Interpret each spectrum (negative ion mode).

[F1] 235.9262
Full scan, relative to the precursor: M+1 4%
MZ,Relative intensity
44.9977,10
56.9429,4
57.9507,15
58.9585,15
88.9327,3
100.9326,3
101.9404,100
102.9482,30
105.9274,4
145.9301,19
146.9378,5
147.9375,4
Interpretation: Reads as inorganic or metal-containing ion. RT 98 s. Collision energy 35.

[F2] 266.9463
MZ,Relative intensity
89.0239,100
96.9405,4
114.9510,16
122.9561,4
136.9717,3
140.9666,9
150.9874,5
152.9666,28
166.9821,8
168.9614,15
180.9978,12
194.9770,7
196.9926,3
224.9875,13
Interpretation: Candidate ion formulas, none certain: C8H5Cl2O6- (18% of fragment height). RT 91 s. Collision energy 35.

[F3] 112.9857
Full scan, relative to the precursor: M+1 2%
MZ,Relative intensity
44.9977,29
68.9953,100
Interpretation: Likely Trifluoroacetic acid, O=C(O)C(F)(F)F (C2HF3O2, [M-H]-). Class: Carboxylic acids and derivatives. RT 95 s. Collision energy 35.
Possible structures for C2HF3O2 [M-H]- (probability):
  Trifluoroacetic acid, O=C(O)C(F)(F)F 81%
  other 19%
Peaks:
  m/z 68.9953 CF3-

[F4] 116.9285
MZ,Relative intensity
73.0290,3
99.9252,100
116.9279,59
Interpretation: Reads as inorganic or metal-containing ion. This scan alone may not settle the call. RT 92 s. Collision energy 35.

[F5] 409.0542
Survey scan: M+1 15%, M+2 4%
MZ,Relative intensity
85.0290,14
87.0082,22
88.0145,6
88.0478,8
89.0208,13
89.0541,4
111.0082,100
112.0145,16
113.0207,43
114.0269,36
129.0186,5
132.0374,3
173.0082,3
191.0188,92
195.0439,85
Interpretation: No confident match or formula. RT 97 s. Collision energy 35.

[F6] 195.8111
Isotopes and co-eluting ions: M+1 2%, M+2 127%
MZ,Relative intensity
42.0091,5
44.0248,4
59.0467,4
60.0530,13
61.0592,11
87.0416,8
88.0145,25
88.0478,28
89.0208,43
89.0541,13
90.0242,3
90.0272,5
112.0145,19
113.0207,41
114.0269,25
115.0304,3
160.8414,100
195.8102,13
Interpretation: Reads as inorganic or metal-containing ion. This scan alone may not settle the call. RT 92 s. Collision energy 35.

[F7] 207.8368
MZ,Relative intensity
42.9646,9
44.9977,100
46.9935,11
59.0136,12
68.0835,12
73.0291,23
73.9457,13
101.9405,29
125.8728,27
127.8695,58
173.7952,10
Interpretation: Reads as inorganic or metal-containing ion. RT 89 s. Collision energy 35.

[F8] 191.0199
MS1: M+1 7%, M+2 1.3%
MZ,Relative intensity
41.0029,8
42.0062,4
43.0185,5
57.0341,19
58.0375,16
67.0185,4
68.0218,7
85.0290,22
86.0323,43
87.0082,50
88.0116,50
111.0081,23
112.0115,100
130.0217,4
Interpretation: Ion formula C6H7O7-; adduct and structure open. Some main peaks are unassigned, so the spectrum may be mixed. RT 99 s. Collision energy 35.

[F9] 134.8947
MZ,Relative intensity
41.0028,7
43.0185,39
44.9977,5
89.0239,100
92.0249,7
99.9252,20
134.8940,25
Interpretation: No annotation. RT 96 s. Collision energy 35.

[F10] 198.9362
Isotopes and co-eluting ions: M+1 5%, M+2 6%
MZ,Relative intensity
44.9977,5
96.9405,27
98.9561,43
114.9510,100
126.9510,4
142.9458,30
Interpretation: Reads as inorganic or metal-containing ion. RT 94 s. Collision energy 35.

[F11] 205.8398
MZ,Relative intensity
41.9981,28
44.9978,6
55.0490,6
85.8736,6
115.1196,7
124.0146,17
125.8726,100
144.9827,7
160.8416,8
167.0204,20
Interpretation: Reads as inorganic or metal-containing ion. This scan alone may not settle the call. RT 89 s. Collision energy 35.

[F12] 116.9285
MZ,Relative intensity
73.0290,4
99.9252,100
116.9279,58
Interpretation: Reads as inorganic or metal-containing ion. This scan alone may not settle the call. RT 95 s. Collision energy 35.

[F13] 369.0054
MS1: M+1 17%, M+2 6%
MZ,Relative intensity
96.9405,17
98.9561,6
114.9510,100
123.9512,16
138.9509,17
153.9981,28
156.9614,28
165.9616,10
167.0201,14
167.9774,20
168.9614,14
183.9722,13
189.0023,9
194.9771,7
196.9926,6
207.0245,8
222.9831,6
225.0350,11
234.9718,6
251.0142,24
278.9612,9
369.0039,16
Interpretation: Reads as inorganic or metal-containing ion. RT 91 s. Collision energy 35.

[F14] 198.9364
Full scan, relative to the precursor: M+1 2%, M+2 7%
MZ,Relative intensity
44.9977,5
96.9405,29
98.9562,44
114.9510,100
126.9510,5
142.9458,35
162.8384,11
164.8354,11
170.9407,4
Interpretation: Reads as inorganic or metal-containing ion. RT 88 s. Collision energy 35.

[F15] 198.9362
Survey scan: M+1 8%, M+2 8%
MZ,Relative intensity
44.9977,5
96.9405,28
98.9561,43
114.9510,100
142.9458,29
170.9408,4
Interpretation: Reads as inorganic or metal-containing ion. RT 98 s. Collision energy 35.

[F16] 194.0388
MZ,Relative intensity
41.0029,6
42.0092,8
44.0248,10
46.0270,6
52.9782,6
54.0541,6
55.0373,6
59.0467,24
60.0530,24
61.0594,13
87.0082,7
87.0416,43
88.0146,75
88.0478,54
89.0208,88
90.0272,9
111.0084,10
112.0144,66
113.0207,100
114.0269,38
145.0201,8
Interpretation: Probably not a sample metabolite as such: magnesium adduct ion, MgC3H10N2O6-. RT 98 s. Collision energy 35.

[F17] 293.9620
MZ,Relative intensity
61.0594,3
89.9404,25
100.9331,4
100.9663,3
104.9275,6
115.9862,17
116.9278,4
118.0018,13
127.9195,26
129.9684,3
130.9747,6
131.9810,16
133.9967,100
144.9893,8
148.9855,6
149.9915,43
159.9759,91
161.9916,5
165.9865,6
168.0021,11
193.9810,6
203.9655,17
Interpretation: Reads as inorganic or metal-containing ion. RT 98 s. Collision energy 35.

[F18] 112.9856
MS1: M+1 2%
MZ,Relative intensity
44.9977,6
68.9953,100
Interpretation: [M-H]- of C2HF3O2; best candidate, uncertain: Trifluoroacetic acid, O=C(O)C(F)(F)F. Class: Carboxylic acids and derivatives. RT 91 s. Collision energy 35.
Possible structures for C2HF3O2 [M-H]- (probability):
  Trifluoroacetic acid, O=C(O)C(F)(F)F 63%
  other 37%
Peaks:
  m/z 68.9953 CF3-

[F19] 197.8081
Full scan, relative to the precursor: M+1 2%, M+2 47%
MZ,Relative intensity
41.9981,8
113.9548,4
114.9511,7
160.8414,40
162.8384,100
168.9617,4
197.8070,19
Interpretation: Reads as inorganic or metal-containing ion. RT 92 s. Collision energy 35.

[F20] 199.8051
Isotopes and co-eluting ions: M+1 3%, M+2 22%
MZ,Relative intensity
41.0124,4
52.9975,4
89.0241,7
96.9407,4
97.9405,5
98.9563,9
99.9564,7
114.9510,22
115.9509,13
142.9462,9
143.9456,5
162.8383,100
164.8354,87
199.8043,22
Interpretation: Reads as inorganic or metal-containing ion. RT 92 s. Collision energy 35.

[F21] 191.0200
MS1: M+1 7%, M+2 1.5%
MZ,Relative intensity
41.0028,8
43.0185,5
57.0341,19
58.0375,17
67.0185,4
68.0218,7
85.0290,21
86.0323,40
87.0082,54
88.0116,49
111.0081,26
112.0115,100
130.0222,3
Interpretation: Ion formula C6H7O7-; adduct and structure open. Some main peaks are unassigned, so the spectrum may be mixed. RT 95 s. Collision energy 35.

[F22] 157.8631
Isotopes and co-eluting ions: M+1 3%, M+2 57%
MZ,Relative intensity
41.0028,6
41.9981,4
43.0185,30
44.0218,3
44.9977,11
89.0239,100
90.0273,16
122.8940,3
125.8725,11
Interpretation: Reads as inorganic or metal-containing ion. This scan alone may not settle the call. RT 94 s. Collision energy 35.

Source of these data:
Species: Homo sapiens
Acquired on: Thermo Orbitrap Fusion Lumos Tribrid
Method: reversed-phase negative
Treatment: CD19 CAR T cell therapy
Time: day 28 after CAR T infusion
Clinical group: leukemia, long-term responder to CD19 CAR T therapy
Material: bone marrow serum
Sample: sample source: Bone marrow serum
Data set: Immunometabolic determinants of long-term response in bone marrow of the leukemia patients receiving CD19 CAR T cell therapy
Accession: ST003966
